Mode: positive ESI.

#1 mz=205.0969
strong (>30%): 120.0808 [C8H10N+]
medium (5-30%): 91.0547 [C7H7+] 114.0425 131.0492 [C9H7O+] 132.0808 [C9H10N+] 148.0754 [C9H10NO+] 177.1021 [C10H13N2O+] 205.0972 [C11H13N2O2+ (precursor)]
weak (<5%): 103.0545 160.0761 [C10H10NO+]
Annotation: Tentatively O=C1CNC(=O)C(Cc2ccccc2)N1 or a related isomer (C11H12N2O2, [M+H]+). Class: Carboxylic acids and derivatives. Observed at 1.5 min.
Possible structures for C11H12N2O2 [M+H]+ (probability): O=C1CNC(=O)C(Cc2ccccc2)N1 (0.58) | something else (0.42)

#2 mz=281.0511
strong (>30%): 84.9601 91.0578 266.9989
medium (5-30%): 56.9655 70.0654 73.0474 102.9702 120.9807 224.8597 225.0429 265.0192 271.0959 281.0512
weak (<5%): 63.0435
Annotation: Reads as siloxane background ion. Observed at 1.5 min.

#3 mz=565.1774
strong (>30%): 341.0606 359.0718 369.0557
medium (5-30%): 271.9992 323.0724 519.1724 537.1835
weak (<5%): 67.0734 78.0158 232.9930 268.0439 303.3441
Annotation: Mass differences fit CO to 537.1835, CH2O2 to 519.1724. Observed at 1.6 min.

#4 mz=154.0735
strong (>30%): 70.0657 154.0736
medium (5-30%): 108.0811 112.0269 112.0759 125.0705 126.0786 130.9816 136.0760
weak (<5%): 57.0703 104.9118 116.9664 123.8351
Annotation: Mass differences fit CO to 126.0786. Small ions: 125.0705 C6H9N2O+, 112.0759 C6H10NO+, 108.0811 C7H10N+. Observed at 1.6 min.

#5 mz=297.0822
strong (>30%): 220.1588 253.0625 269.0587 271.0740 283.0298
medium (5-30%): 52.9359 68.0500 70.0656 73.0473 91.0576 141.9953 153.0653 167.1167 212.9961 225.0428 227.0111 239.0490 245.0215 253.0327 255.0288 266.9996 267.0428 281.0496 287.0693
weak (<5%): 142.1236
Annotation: Small ions: 70.0656 C4H8N+, 68.0500 C4H6N+. Observed at 1.6 min.

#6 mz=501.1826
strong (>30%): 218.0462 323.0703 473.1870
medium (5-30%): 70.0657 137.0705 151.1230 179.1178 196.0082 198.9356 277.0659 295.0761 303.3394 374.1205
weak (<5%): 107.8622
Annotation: Small ions: 151.1230 C9H15N2+, 137.0705 C7H9N2O+. Observed at 1.6 min.

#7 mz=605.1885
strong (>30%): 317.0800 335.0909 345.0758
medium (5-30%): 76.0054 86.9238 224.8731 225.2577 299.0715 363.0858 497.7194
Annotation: Candidate ion formulas, none certain: C33H30N2NaO8+ (score 0.31, explains 77%); C30H34KN2O9+ (score 0.17, explains 82%). Observed at 1.6 min.

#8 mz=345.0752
strong (>30%): 317.0804 [C20H13O4+] 335.0906
medium (5-30%): 84.9601 217.9247 217.9514 299.0712 [C20H11O3+] 345.0733 [C21H13O5+ (precursor)]
weak (<5%): 113.8969 193.0152 303.3389 317.0368 317.1432 335.1361 340.0992
Annotation: Best ion formula, uncertain: C21H13O5+. Observed at 1.7 min.

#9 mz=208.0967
strong (>30%): 138.0912 [C8H12NO+] 184.9689 208.0965 [C11H14NO3+ (precursor)]
medium (5-30%): 174.9841
weak (<5%): 110.0596 [C6H8NO+] 149.0594 [C9H9O2+]
Annotation: Likely formula C11H13NO3 ([M+H]+, ion C11H14NO3+). This scan alone may not settle the call. Observed at 1.7 min.

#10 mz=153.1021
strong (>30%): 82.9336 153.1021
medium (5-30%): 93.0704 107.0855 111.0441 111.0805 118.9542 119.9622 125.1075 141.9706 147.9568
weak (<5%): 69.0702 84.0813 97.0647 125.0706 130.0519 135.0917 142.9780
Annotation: Best ion formula, uncertain: C8H13N2O+. This scan alone may not settle the call. Observed at 1.7 min.

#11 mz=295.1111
strong (>30%): 231.1125 [C13H15N2O2+] 247.1073 [C13H15N2O3+]
medium (5-30%): 84.0446 [C4H6NO+] 85.0399 [C3H5N2O+] 91.0544 [C7H7+] 107.0490 [C7H7O+] 113.0346 [C4H5N2O2+] 136.0752 [C8H10NO+] 141.0654 [C6H9N2O2+] 146.0598 [C9H8NO+] 147.0441 [C9H7O2+] 175.0868 [C10H11N2O+] 202.0849 219.1118 225.0431
weak (<5%): 291.0648
Annotation: Likely formula C14H18N2O3S ([M+H]+, ion C14H19N2O3S+). Class: Carboxylic acids and derivatives. Observed at 1.7 min.

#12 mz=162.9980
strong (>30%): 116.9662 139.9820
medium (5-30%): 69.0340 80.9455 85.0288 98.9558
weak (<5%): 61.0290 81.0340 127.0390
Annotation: Reads as inorganic or metal-containing ion. This scan alone may not settle the call. Observed at 1.8 min.

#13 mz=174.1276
strong (>30%): 174.1274 [C12H16N+ (precursor)]
medium (5-30%): 118.0651 [C8H8N+] 132.0805 [C9H10N+] 146.0600 159.1039 [C11H13N+•]
weak (<5%): 54.9403 57.0341 118.1226 128.1071 145.0889 [C10H11N+•] 146.0955 151.0174
Annotation: [M+H]+ of C12H15N, probably 2,2,4-Trimethyl-1,2-dihydroquinoline, CC1=CC(C)(C)Nc2ccccc21. This scan alone may not settle the call. Observed at 1.8 min.
Possible structures for C12H15N [M+H]+ (probability): 2,2,4-Trimethyl-1,2-dihydroquinoline, CC1=CC(C)(C)Nc2ccccc21 (0.76) | something else (0.24)

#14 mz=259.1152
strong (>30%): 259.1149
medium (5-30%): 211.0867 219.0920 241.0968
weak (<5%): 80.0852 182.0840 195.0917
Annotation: Composition C10H20NaO6+; not identified further. This ion alone may not settle the call. Observed at 1.8 min.

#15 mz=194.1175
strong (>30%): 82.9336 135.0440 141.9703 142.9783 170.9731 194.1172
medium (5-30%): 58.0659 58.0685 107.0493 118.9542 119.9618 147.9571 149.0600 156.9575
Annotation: Composition C11H16NO2+; not identified further. This scan alone may not settle the call. Some main peaks are unassigned, so the spectrum may be mixed. Observed at 1.8 min.

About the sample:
Organism: Bacillus subtilis
Mass spectrometer: Q Exactive HF
Preparation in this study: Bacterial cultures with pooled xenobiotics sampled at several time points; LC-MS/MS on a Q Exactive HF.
Method: Q Exactive HF
Time: time point 0
Project: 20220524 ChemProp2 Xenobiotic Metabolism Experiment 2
